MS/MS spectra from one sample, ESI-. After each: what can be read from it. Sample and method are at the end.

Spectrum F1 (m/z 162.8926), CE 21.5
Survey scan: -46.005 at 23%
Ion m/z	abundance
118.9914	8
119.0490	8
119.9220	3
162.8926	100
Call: Reads as inorganic or metal-containing ion. A better scan would help confirm this. (p = 0.78). Elutes at 22.2 min.

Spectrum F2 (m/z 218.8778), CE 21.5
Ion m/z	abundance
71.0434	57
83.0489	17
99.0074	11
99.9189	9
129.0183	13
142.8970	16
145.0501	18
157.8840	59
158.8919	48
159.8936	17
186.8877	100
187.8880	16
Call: Reads as inorganic or metal-containing ion. (p = 0.80) The spectrum may be mixed. Elutes at 22.2 min.

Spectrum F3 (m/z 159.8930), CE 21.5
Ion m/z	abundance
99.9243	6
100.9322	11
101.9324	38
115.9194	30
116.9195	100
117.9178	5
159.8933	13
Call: Reads as inorganic or metal-containing ion. (p = 0.80) The spectrum may be mixed. Elutes at 22.2 min.

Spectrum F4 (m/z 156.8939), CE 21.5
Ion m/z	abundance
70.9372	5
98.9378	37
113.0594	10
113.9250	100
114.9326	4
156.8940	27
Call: Reads as inorganic or metal-containing ion. (p = 0.80) The spectrum may be mixed. Elutes at 22.2 min.

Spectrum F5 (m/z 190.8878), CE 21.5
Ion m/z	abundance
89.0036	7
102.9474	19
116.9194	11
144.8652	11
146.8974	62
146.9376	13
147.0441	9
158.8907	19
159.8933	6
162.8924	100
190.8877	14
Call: Reads as inorganic or metal-containing ion. (p = 0.80) The spectrum may be mixed. Elutes at 22.2 min.

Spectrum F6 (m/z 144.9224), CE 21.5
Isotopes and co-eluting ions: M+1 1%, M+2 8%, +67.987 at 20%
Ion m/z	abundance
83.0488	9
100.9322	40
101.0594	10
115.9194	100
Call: Reads as inorganic or metal-containing ion. (p = 0.80). Elutes at 22.2 min.

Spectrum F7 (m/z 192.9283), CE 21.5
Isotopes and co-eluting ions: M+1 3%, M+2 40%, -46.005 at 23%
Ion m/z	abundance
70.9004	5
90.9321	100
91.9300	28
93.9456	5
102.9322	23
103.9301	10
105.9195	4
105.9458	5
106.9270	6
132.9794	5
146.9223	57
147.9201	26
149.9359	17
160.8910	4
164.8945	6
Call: Reads as inorganic or metal-containing ion. (p = 0.80). Elutes at 22.2 min.

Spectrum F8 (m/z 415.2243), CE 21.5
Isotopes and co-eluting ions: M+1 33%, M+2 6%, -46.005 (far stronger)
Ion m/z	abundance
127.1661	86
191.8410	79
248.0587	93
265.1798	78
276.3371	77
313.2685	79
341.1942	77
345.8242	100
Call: Best ion formula, uncertain: C23H31N2O5-. This ion alone may not settle the call. Some main peaks are unassigned, so the spectrum may be mixed. Elutes at 22.2 min.

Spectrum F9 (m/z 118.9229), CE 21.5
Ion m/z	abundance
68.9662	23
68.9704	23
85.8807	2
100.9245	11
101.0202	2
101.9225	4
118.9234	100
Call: Reads as inorganic or metal-containing ion. (p = 0.80) The spectrum may be mixed. Elutes at 22.2 min.

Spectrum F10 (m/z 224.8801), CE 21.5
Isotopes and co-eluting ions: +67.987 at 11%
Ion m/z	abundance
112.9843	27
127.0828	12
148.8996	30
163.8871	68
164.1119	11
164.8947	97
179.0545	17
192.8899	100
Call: Reads as inorganic or metal-containing ion. (p = 0.80). Elutes at 22.2 min.

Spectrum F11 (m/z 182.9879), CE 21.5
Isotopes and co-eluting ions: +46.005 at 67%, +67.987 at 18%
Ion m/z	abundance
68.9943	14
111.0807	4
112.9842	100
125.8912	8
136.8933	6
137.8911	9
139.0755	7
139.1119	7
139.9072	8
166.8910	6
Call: Reads as inorganic or metal-containing ion. (p = 0.80). Elutes at 22.2 min.

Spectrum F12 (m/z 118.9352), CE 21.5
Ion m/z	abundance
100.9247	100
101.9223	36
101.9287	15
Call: Reads as inorganic or metal-containing ion. (p = 0.80) The spectrum may be mixed. Elutes at 22.2 min.

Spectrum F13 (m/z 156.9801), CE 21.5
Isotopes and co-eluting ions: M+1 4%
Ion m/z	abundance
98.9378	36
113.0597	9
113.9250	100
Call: Reads as inorganic or metal-containing ion. (p = 0.80). Elutes at 22.2 min.

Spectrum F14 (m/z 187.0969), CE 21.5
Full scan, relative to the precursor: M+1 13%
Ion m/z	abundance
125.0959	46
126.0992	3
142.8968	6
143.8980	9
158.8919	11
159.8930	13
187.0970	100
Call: Reads as inorganic or metal-containing ion. A better scan would help confirm this. (p = 0.78). Elutes at 22.2 min.

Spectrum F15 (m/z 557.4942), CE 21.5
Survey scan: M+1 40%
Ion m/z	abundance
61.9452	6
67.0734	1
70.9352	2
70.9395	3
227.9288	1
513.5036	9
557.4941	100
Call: Ion C37H65O3-, likely [M-H]- of C37H66O3; structure open. Elutes at 22.2 min.

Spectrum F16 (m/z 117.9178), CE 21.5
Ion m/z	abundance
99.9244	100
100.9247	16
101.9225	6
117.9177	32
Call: Reads as inorganic or metal-containing ion. A better scan would help confirm this. (p = 0.77) The spectrum may be mixed. Elutes at 22.2 min.

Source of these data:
Source: Solanum lycopersicum
Acquired on: Thermo Q Exactive Plus Orbitrap
Strain: Moneymaker
Method: C30 reversed phase, negative mode
Treatment: hypoxia (48 h waterlogging)
Material: roots
Extract: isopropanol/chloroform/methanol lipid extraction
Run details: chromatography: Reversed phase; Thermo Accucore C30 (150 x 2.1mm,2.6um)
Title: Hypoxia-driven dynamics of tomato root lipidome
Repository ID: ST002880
